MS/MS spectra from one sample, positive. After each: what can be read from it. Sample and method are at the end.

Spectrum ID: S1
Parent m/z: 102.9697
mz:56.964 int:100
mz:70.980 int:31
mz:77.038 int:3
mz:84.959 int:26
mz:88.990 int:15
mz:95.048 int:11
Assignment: Probably not a sample metabolite as such: calcium adduct ion, CaCH3O3+. RT = 11.4 min

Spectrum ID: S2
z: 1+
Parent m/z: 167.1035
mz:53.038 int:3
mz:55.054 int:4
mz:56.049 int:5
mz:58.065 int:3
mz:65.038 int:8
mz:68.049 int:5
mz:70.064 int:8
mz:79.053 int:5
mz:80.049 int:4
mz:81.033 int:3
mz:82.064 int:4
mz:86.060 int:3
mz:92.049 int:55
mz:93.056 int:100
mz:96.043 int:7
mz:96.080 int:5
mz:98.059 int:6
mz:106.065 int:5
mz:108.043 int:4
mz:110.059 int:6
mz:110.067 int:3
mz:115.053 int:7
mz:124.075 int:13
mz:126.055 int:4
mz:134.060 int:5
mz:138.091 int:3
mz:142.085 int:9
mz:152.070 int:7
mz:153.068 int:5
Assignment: Low-mass fragments fit 124.075 C7H10NO+, 110.059 C6H8NO+, 98.059 C5H8NO+, 96.080 C6H10N+, 96.043 C5H6NO+, 92.049 C6H6N+. RT = 11.4 min

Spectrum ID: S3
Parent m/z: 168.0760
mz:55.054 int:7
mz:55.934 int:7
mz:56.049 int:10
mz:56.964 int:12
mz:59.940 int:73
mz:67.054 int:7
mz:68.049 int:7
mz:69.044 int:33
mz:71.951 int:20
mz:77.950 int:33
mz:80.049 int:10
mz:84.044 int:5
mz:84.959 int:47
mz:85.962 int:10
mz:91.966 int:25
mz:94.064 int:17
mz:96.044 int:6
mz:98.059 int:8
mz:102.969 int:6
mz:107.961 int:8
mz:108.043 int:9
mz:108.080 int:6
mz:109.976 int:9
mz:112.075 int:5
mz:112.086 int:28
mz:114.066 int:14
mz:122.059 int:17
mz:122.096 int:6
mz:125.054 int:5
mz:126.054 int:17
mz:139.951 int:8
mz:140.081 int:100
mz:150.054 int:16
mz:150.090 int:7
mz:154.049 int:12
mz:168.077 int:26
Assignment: Best ion formula, uncertain: C7H10N3O2+. RT = 11.4 min

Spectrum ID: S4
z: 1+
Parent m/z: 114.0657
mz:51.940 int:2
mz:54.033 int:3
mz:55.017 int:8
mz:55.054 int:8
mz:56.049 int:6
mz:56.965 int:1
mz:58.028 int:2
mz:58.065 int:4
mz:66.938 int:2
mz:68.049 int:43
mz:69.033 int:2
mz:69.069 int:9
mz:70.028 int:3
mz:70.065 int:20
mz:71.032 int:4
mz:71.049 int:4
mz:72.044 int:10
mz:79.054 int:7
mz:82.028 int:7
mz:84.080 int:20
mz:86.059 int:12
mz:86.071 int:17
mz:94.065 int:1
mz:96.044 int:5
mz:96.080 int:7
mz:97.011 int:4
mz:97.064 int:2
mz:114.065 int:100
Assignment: Ion C4H8N3O+, likely [M+H]+ of C4H7N3O; structure open. RT = 11.5 min

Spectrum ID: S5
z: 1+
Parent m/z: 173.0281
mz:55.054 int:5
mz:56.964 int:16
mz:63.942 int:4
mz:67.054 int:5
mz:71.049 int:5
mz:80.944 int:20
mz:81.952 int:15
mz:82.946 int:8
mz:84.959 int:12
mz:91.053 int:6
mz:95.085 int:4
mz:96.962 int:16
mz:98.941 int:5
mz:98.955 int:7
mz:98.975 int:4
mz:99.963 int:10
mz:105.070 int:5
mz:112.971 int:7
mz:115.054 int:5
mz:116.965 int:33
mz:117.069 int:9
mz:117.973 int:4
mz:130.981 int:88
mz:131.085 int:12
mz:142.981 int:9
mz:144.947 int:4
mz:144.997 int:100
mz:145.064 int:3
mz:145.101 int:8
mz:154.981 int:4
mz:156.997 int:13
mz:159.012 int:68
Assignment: Reads as inorganic or metal-containing ion. A better scan would help confirm this. RT = 11.5 min

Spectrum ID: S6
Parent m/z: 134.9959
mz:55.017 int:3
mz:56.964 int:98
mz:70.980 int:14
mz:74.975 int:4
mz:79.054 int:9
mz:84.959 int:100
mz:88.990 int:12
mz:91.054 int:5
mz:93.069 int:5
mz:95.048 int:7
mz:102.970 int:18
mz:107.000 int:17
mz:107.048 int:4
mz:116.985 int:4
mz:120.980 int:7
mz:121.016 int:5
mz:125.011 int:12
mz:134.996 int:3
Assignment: Probably not a sample metabolite as such: calcium adduct ion, CaC2H7O4+. RT = 11.5 min

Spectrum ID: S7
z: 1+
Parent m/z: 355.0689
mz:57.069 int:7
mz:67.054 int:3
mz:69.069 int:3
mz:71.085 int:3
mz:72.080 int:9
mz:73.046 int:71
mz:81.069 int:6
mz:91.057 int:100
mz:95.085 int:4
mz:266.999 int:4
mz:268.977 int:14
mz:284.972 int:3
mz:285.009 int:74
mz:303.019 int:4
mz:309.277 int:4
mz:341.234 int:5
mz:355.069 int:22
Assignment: Reads as siloxane background ion. RT = 11.5 min

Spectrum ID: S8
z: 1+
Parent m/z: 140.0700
mz:53.038 int:6 = C4H5+ (C3H5NO2 lost)
mz:54.034 int:6 = C3H4N+ (C4H6O2 lost)
mz:55.018 int:5 = C3H3O+ (C4H7NO lost)
mz:55.054 int:23 = C4H7+ (C3H3NO2 lost)
mz:55.934 int:4
mz:56.049 int:19 = C3H6N+ (C4H4O2 lost)
mz:58.028 int:3
mz:58.065 int:8 = C3H8N+ (C4H2O2 lost)
mz:64.927 int:4
mz:67.054 int:8 = C5H7+ (C2H3NO2 lost)
mz:68.049 int:22 = C4H6N+ (C3H4O2 lost)
mz:69.033 int:6 = C4H5O+ (C3H5NO lost)
mz:69.069 int:11 = C5H9+ (C2HNO2 lost)
mz:70.065 int:23 = C4H8N+ (C3H2O2 lost)
mz:71.049 int:6 = C4H7O+ (C3H3NO lost)
mz:72.044 int:6 = C3H6NO+ (C4H4O lost)
mz:72.080 int:6
mz:79.053 int:4 = C6H7+ (CH3NO2 lost)
mz:82.065 int:15 = C5H8N+ (C2H2O2 lost)
mz:84.044 int:4 = C4H6NO+ (C3H4O lost)
mz:84.080 int:77 = C5H10N+ (C2O2 lost)
mz:86.059 int:14 = C4H8NO+ (C3H2O lost)
mz:94.065 int:6 = C6H8N+ (CH2O2 lost)
mz:96.044 int:14 = C5H6NO+ (C2H4O lost)
mz:96.080 int:33 = C6H10N+ (CO2 lost)
mz:100.075 int:6
mz:112.075 int:5 = C6H10NO+ (CO lost)
mz:114.054 int:4
mz:114.091 int:100
mz:115.054 int:14
mz:116.056 int:3
mz:116.965 int:3
mz:124.075 int:8
mz:129.935 int:4
mz:130.981 int:5
Assignment: The ion is C7H10NO2+. RT = 11.5 min

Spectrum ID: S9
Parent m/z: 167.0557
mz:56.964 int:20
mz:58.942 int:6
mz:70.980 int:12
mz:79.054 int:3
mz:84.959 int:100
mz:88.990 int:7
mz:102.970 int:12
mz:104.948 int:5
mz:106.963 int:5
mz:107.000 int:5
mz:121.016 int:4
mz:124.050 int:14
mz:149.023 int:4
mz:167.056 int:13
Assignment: Ion C6H7N4O2+, likely [M+H]+ of C6H6N4O2; structure open. Much of the strong signal is not assigned to this ion. RT = 11.5 min

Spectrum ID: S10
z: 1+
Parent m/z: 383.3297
mz:57.070 int:36 = C4H9+
mz:61.950 int:21
mz:81.069 int:100 = C6H9+
mz:82.073 int:27
mz:95.085 int:56 = C7H11+
mz:107.966 int:38
mz:109.100 int:34 = C8H13+
mz:119.042 int:21
mz:273.071 int:26
mz:314.279 int:25
Assignment: Best ion formula, uncertain: C27H43O+. RT = 11.5 min.
Possible structures for C27H42O [M+H]+ (probability): 24% 3,5-cholestadien-7-one, CC(C)CCCC(C)C1CCC2C3C(=O)C=C4C=CCCC4(C)C3CCC12C | 3% CC(C)CCCC(C)C1CCC2C3C=CC4=CCCC(=O)C4(C)C3CCC12C | 73% none of these

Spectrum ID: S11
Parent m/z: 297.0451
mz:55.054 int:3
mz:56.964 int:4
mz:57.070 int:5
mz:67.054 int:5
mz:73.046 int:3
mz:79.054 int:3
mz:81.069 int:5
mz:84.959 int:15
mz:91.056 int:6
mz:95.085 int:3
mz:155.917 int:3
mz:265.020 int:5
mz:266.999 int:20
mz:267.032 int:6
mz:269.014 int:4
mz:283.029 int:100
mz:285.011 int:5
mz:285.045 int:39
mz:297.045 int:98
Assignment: Formula candidates: C10H9N4O7+ (score 0.12, explains 58%). RT = 11.5 min

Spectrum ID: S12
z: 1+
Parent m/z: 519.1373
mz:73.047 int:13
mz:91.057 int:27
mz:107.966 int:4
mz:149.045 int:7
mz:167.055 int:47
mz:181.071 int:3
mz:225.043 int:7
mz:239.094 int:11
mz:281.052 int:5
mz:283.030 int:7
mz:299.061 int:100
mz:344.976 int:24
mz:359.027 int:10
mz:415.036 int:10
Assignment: Reads as siloxane background ion. RT = 11.5 min

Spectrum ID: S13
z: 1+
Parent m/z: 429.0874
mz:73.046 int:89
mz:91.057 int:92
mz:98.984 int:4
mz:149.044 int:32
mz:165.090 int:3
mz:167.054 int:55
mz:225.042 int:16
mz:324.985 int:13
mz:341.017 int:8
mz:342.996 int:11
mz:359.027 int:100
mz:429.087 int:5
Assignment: Reads as siloxane background ion. RT = 11.5 min

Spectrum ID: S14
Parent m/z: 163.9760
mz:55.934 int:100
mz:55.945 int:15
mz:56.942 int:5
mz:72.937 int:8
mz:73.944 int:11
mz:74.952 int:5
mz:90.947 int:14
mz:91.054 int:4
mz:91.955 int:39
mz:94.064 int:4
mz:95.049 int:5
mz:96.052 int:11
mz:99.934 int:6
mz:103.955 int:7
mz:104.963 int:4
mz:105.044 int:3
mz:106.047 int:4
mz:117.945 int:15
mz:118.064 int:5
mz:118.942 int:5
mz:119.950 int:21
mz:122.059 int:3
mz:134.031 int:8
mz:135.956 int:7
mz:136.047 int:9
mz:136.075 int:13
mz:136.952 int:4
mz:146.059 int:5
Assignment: Reads as inorganic or metal-containing ion. RT = 11.5 min

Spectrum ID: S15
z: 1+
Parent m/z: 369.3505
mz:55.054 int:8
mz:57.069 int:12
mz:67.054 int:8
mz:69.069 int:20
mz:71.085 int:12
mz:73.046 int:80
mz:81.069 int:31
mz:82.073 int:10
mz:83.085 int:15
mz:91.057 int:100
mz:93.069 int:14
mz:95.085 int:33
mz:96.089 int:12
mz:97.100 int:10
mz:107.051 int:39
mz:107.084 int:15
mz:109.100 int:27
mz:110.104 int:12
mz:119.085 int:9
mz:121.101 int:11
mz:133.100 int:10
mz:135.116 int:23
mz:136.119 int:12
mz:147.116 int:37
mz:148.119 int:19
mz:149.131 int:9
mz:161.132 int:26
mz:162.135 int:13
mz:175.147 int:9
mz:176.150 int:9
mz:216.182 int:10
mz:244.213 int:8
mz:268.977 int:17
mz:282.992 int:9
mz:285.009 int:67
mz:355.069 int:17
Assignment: The ion is C27H45+. A better scan would help confirm this. Much of the strong signal is not assigned to this ion. RT = 11.5 min

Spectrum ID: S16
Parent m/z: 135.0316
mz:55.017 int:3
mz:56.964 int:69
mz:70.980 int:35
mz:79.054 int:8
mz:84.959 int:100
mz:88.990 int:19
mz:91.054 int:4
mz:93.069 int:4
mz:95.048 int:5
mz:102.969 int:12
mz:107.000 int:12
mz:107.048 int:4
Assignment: Losses from the precursor: C2H4 to 107.000, C2H6O to 88.990. RT = 11.5 min

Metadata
Organism: Homo sapiens
Instrument: Orbitrap Fusion Lumos
Preparation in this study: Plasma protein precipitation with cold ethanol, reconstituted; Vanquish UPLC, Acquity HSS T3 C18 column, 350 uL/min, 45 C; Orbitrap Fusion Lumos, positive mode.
Extract: cold ethanol protein precipitation
Material: plasma (NIST RM 8231 suite)
Group: suite 1 material C
Method: C18 HSS T3, positive mode
Project: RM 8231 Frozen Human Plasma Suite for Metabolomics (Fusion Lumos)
